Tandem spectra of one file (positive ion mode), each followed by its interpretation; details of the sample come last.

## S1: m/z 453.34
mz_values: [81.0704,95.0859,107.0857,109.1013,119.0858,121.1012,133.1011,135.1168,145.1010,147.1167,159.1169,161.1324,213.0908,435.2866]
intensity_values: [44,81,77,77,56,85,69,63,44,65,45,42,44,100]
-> Fragments with one fitting formula: 119.0858 C9H11+, 109.1013 C8H13+, 107.0857 C8H11+, 95.0859 C7H11+, 81.0704 C6H9+. Retention time: 5.4 min.

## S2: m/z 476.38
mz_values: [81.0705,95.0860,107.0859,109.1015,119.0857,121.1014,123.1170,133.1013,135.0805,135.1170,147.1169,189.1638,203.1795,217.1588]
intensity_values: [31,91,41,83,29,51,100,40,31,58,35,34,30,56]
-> Tentative composition C30H51O4+. What was isolated is the M+1 isotope of that ion. Estimated probability 0.90. Retention time: 5.4 min.

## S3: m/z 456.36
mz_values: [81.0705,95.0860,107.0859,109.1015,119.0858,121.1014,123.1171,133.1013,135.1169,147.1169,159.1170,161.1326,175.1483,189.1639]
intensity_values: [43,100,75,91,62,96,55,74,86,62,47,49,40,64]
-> Fragments with one fitting formula: 119.0858 C9H11+, 109.1015 C8H13+, 107.0859 C8H11+, 95.0860 C7H11+, 81.0705 C6H9+. Retention time: 5.4 min.

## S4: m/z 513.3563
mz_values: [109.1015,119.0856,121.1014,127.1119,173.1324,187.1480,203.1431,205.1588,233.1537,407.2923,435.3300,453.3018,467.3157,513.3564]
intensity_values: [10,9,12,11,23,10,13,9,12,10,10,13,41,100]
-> Fragments with one fitting formula: 127.1119 C8H15O+, 119.0856 C9H11+, 109.1015 C8H13+. Retention time: 5.4 min.

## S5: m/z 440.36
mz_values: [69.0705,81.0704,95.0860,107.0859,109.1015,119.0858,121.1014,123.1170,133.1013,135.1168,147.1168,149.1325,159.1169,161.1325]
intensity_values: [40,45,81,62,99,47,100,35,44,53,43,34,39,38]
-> Fragments with one fitting formula: 119.0858 C9H11+, 109.1015 C8H13+, 107.0859 C8H11+, 95.0860 C7H11+, 81.0704 C6H9+, 69.0705 C5H9+. Retention time: 5.4 min.

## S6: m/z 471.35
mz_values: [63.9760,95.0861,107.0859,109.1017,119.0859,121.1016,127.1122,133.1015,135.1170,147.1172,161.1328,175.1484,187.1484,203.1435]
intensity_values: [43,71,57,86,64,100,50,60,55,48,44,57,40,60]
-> Fragments with one fitting formula: 127.1122 C8H15O+, 119.0859 C9H11+, 109.1017 C8H13+, 107.0859 C8H11+, 95.0861 C7H11+. Retention time: 5.5 min.

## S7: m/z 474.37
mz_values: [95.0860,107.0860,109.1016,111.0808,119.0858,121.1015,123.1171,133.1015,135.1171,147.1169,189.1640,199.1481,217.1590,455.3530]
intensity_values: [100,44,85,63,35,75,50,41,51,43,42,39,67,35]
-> Fragments with one fitting formula: 119.0858 C9H11+, 111.0808 C7H11O+, 109.1016 C8H13+, 107.0860 C8H11+, 95.0860 C7H11+. Retention time: 5.5 min.

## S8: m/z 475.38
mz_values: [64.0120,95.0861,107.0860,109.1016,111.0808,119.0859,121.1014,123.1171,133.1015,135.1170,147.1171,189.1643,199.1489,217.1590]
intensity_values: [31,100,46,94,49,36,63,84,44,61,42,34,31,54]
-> Fragments with one fitting formula: 119.0859 C9H11+, 111.0808 C7H11O+, 109.1016 C8H13+, 107.0860 C8H11+, 95.0861 C7H11+. Retention time: 5.5 min.

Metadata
Organism: Euphorbiaceae
Acquired on: Q-Exactive Plus
Preparation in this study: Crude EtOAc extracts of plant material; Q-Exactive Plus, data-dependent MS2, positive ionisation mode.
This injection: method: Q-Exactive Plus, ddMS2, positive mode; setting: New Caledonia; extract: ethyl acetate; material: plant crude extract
Title: New Caledonian Euphorbiaceae part1
MassIVE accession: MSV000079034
